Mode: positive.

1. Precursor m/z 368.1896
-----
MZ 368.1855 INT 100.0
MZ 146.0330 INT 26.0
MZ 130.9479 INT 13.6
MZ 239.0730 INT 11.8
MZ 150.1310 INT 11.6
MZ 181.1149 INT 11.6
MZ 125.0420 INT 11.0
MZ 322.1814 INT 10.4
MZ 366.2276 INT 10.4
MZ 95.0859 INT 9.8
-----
No confident formula. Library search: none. Observed at 4.3 min.

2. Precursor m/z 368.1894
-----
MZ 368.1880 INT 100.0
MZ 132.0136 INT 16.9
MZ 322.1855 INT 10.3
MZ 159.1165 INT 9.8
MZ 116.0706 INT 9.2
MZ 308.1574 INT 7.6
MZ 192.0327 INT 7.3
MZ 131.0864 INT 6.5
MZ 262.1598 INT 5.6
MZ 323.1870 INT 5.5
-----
Composition C19H30NO4S+; not identified further. This scan alone may not settle the call. Observed at 4.3 min.

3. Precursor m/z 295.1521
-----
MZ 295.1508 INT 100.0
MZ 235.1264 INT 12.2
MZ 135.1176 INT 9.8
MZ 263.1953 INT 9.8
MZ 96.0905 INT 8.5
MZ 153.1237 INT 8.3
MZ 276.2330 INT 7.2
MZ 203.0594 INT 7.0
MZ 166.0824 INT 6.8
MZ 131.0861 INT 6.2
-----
Best ion formula, uncertain: C14H24NaO5+. This scan alone may not settle the call. Observed at 4.4 min.

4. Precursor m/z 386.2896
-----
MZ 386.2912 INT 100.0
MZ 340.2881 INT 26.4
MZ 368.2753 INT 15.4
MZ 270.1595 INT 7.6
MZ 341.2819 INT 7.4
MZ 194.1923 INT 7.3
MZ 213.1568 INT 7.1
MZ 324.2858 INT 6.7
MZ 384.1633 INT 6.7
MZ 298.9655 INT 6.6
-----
Best ion formula, uncertain: C21H40NO5+. This scan alone may not settle the call. Observed at 4.4 min.

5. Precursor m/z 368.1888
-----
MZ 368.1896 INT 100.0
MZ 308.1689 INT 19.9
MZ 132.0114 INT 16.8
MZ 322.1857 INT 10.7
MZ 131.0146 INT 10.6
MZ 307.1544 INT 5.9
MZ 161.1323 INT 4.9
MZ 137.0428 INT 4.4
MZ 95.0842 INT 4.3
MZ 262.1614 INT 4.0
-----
Composition C19H30NO4S+; not identified further. This scan alone may not settle the call. Observed at 4.4 min.

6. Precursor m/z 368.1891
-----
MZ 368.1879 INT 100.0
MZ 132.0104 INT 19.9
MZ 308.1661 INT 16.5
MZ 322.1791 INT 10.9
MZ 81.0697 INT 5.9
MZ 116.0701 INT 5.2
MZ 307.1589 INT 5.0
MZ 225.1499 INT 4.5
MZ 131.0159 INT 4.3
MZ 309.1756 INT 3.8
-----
Best ion formula, uncertain: C19H30NO4S+. Observed at 4.4 min.
Peak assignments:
- m/z 368.1879 precursor
- m/z 309.1756 C17H27NO2S+•
- m/z 308.1661 C17H26NO2S+
- m/z 307.1589 C17H25NO2S+•
- m/z 225.1499 C16H19N+•
- m/z 132.0104 C4H6NO2S+
- m/z 131.0159 C5H7O2S+
- m/z 116.0701 C5H10NO2+
- m/z 81.0697 C6H9+
Structure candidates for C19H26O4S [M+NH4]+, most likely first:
- Propargite, C#CCOS(=O)OC1CCCCC1Oc1ccc(C(C)(C)C)cc1 (0.21)
- not listed (0.79)

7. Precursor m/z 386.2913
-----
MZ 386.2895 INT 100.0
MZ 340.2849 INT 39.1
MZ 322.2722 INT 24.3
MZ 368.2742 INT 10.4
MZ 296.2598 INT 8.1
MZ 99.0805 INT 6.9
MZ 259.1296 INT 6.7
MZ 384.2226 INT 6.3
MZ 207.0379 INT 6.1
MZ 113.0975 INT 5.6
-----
Mass differences fit CH2O2 to 340.2849. Small ions: 99.0805 C6H11O+. No confident formula. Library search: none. Observed at 4.4 min.

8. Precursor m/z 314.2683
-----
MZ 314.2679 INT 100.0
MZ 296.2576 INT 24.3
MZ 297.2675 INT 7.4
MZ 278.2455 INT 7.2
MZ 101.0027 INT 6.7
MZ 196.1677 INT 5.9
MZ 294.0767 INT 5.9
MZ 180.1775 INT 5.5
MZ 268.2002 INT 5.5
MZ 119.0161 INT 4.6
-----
Composition C18H36NO3+; not identified further. This scan alone may not settle the call. Observed at 4.4 min.

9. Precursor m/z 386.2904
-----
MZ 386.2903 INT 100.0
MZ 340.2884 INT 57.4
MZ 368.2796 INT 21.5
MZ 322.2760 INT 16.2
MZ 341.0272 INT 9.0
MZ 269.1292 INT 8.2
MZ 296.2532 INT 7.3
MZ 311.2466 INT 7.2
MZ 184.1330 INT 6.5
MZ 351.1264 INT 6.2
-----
Best ion formula, uncertain: C21H40NO5+. Observed at 4.4 min.

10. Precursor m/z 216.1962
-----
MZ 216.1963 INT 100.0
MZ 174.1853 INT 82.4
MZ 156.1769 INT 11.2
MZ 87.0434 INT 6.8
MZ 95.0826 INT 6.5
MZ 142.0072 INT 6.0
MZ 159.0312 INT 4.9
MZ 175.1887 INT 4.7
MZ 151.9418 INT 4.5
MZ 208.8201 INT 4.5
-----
Composition C12H26NO2+; not identified further. This scan alone may not settle the call. Observed at 4.4 min.
Peak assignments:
- m/z 216.1963 precursor
- m/z 174.1853 C10H24NO+
- m/z 87.0434 C4H7O2+

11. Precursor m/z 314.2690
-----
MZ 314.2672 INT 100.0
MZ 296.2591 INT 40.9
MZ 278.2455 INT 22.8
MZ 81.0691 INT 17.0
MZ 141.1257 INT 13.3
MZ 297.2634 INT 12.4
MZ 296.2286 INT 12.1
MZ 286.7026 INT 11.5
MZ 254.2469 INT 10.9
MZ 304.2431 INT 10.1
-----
Composition C18H36NO3+; not identified further. Observed at 4.5 min.

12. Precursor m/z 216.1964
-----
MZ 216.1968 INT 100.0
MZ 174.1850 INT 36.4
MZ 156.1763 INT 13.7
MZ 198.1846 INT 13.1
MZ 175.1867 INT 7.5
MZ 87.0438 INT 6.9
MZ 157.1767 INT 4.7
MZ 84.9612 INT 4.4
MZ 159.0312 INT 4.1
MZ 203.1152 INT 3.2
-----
Ion C12H26NO2+, likely [M+H]+ of C12H25NO2; structure open. This scan alone may not settle the call. Observed at 4.5 min.
Peak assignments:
- m/z 216.1968 precursor
- m/z 198.1846 C12H24NO+
- m/z 174.1850 C10H24NO+
- m/z 87.0438 C4H7O2+
Structure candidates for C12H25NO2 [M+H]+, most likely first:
- CC(=O)NCCCCCCCCCCO (in silico) (0.13)
- CCCCCCCCN(CCO)C(C)=O (in silico) (0.04)
- not listed (0.83)

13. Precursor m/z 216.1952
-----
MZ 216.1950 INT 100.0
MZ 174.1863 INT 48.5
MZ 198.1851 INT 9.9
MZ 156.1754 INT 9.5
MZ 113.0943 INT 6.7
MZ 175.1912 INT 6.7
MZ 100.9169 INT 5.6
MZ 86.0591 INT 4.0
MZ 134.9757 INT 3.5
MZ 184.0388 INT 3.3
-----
Composition C12H26NO2+; not identified further. This scan alone may not settle the call. Observed at 4.5 min.

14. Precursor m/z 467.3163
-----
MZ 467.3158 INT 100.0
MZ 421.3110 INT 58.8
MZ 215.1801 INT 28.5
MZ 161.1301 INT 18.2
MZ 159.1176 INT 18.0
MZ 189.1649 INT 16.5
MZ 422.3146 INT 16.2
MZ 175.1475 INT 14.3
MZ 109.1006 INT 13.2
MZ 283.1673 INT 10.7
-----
Best ion formula, uncertain: C30H43O4+. Observed at 4.5 min.

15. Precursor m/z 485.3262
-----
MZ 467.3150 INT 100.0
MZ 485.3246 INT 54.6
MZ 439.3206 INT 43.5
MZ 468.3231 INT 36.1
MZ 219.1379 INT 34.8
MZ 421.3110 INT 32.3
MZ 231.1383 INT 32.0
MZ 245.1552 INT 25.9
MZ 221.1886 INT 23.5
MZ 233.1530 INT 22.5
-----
Tentatively C=C(C)C1CCC2(C(=O)O)CCC3(C(=O)O)C(CCC4C5(C)CCC(=O)C(C)(C)C5CCC43C)C12 (C30H44O5, [M+H]+). Observed at 4.5 min.
Peak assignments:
- m/z 485.3246 precursor
- m/z 468.3231 C30H44O4+•
- m/z 467.3150 C30H43O4+
- m/z 439.3206 C29H43O3+
- m/z 233.1530 C15H21O2+
- m/z 231.1383 C15H19O2+
- m/z 221.1886 C15H25O+
- m/z 219.1379 C14H19O2+
Structure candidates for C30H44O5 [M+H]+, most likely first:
- C=C(C)C1CCC2(C(=O)O)CCC3(C(=O)O)C(CCC4C5(C)CCC(=O)C(C)(C)C5CCC43C)C12 (0.52)
- not listed (0.48)

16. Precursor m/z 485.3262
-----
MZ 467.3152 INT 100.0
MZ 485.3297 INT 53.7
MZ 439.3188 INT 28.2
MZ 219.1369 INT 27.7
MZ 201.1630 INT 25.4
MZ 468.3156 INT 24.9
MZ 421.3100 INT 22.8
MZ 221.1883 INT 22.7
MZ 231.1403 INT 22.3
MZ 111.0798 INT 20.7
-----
Mass differences fit H2O to 467.3152, CH2O2 to 439.3188, CH2O2 + H2O to 421.3100. Candidate ion formulas, none certain: C30H45O5+ (59% of fragment height). Assuming C30H45O5+: main product ions: 467.3152 C30H43O4+, 439.3188 C29H43O3+, 421.3100 C29H41O2+, 219.1369 C14H19O2+, 201.1630 C15H21+, 111.0798 C7H11O+. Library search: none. Observed at 4.5 min.

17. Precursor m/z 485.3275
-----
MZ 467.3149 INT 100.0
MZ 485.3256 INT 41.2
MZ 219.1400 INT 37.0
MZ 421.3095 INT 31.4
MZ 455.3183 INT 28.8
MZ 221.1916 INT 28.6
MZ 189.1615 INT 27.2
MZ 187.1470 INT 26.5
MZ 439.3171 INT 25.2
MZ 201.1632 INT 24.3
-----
Composition C30H45O5+; not identified further. Observed at 4.5 min.

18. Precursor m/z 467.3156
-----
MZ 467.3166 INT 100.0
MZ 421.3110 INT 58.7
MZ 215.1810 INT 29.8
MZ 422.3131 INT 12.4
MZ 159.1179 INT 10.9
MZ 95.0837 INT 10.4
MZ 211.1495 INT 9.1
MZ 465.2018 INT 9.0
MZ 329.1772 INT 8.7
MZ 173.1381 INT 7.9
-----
Composition C30H43O4+; not identified further. Observed at 4.5 min.

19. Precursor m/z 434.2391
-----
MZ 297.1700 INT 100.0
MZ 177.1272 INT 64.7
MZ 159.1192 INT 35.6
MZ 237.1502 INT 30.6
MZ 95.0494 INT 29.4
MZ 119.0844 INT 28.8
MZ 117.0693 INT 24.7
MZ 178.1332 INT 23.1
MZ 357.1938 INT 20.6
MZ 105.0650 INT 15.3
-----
Best ion formula, uncertain: C20H36NO9+. This scan alone may not settle the call. Observed at 4.5 min.

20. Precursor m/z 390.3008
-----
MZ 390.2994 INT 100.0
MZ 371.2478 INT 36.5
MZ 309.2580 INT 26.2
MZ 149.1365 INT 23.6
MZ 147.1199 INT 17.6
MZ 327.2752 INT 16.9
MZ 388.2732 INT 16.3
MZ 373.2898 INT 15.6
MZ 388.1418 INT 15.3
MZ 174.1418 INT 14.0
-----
Best ion formula, uncertain: C24H40NO3+. This scan alone may not settle the call. Observed at 4.6 min.

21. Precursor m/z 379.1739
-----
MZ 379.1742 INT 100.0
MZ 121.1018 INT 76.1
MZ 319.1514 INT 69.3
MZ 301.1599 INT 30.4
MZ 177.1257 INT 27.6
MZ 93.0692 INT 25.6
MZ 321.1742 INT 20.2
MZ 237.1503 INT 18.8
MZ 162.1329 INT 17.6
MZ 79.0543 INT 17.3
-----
Mass differences fit C2H4O2 to 319.1514. Small ions: 93.0692 C7H9+, 79.0543 C6H7+. No confident formula. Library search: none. Observed at 4.6 min.

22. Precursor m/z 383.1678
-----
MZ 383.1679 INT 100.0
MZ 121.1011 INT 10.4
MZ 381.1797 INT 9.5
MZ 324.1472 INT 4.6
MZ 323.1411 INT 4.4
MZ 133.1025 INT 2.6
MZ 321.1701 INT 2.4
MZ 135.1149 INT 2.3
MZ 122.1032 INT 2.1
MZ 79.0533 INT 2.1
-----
Small ions: 121.1011 C9H13+. No confident formula. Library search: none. Observed at 4.6 min.

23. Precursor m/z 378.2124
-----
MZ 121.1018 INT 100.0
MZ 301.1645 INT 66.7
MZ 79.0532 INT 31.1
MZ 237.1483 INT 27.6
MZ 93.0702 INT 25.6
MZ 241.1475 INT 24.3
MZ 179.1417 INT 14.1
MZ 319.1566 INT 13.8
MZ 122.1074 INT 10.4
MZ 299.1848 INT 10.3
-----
Best ion formula, uncertain: C17H32NO8+. This scan alone may not settle the call. Observed at 4.6 min.
Peak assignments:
- m/z 301.1645 C15H25O6+
- m/z 299.1848 C16H27O5+
- m/z 237.1483 C14H21O3+
- m/z 179.1417 C12H19O+
- m/z 121.1018 C9H13+
- m/z 93.0702 C7H9+
- m/z 79.0532 C6H7+

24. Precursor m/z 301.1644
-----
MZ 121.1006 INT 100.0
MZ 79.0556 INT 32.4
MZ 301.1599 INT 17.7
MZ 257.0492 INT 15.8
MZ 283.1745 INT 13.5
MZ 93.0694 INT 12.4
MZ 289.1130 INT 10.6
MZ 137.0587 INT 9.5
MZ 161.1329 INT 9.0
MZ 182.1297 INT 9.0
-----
Best ion formula, uncertain: C15H25O6+. Observed at 4.6 min.
Peak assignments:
- m/z 161.1329 C12H17+
- m/z 137.0587 C8H9O2+
- m/z 121.1006 C9H13+
- m/z 93.0694 C7H9+

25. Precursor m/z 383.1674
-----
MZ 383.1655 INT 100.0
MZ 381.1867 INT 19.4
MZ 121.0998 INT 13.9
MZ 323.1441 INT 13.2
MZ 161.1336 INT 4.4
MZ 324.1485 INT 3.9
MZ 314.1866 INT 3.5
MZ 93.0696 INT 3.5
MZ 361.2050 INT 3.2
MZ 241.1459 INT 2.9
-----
Best ion formula, uncertain: C17H28NaO8+. Observed at 4.6 min.

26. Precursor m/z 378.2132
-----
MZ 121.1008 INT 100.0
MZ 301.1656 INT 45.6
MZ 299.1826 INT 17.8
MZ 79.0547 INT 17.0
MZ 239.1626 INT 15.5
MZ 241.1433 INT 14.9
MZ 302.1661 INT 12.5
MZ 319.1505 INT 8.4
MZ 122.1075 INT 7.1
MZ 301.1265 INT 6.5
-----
Best ion formula, uncertain: C17H32NO8+. This scan alone may not settle the call. Observed at 4.6 min.
Peak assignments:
- m/z 301.1265 C14H21O7+
- m/z 241.1433 C13H21O4+
- m/z 239.1626 C14H23O3+
- m/z 121.1008 C9H13+
- m/z 79.0547 C6H7+

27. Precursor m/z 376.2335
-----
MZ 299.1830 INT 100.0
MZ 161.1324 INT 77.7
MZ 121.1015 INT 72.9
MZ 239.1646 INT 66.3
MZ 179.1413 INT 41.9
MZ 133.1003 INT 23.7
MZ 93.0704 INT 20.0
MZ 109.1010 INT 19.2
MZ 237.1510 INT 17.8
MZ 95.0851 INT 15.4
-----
Ion C18H34NO7+, likely [M+NH4]+ of C18H30O7; structure open. Observed at 4.6 min.

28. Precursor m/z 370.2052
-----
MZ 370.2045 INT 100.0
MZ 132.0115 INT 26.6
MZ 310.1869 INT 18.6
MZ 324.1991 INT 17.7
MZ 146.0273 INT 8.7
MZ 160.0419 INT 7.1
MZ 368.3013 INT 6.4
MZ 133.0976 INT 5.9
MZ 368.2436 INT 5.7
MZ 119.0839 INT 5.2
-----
Best ion formula, uncertain: C19H32NO4S+. This scan alone may not settle the call. Observed at 4.7 min.

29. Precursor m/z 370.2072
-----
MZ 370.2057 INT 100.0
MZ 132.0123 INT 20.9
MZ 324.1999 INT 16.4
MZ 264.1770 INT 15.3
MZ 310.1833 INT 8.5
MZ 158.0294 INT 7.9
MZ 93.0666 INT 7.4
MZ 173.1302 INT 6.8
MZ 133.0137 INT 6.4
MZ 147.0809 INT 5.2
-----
Mass differences fit CH2O2 to 324.1999. No confident formula. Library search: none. Observed at 4.7 min.

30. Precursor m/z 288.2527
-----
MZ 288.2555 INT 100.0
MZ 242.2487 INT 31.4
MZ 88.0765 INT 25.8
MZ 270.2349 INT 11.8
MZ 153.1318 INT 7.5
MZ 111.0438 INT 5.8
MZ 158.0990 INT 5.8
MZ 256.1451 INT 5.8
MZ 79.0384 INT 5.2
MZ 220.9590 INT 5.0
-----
Small ions: 79.0384 C2H7O3+. No confident formula. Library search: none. Observed at 4.7 min.

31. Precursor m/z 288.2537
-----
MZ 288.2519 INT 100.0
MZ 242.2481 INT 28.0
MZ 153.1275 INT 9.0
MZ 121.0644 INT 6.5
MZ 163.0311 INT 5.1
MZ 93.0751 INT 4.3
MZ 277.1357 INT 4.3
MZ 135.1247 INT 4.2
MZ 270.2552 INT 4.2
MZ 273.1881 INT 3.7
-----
Best ion formula, uncertain: C16H34NO3+. Observed at 4.7 min.
Peak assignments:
- m/z 288.2519 precursor
- m/z 242.2481 C15H32NO+
- m/z 153.1275 C10H17O+
- m/z 121.0644 C8H9O+
Structure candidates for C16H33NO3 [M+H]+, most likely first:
- 2-amino-3-tridecoxypropanoic acid, CCCCCCCCCCCCCOCC(N)C(=O)O (0.16)
- 2-(2-hydroxyethylamino)tetradecanoic acid, CCCCCCCCCCCCC(NCCO)C(=O)O (0.05)
- not listed (0.79)

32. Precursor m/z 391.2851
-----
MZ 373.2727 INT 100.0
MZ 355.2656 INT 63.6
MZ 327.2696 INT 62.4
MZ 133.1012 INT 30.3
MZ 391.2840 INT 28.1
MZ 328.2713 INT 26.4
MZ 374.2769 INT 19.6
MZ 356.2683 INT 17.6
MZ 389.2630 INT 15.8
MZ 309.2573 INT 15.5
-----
Composition C24H39O4+; not identified further. This scan alone may not settle the call. Observed at 4.8 min.

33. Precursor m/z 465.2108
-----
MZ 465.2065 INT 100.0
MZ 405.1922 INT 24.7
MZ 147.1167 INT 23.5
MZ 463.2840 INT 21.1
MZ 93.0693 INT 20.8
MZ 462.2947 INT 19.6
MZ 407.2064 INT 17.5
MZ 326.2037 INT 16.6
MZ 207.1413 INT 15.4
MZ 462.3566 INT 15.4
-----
Best ion formula, uncertain: C22H34NaO9+. This scan alone may not settle the call. Observed at 4.8 min.

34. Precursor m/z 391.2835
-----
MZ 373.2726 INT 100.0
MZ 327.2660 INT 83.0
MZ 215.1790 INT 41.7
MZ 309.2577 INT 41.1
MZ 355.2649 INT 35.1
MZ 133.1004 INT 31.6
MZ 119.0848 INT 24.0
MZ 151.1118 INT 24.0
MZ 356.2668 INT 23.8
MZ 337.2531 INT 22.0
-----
[M+H]+ of C24H38O4; a weak lead is 12-Ketolithocholic acid, CC(CCC(=O)O)C1CCC2C3CCC4CC(O)CCC4(C)C3CC(=O)C12C or something close to it. Observed at 4.8 min.

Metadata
Species: Homo sapiens
Mass spectrometer: maXis
Study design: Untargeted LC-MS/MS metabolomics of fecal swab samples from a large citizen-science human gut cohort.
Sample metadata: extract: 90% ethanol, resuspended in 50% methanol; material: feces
Dataset: AmericanGut3K dataset
Keywords: Fecal
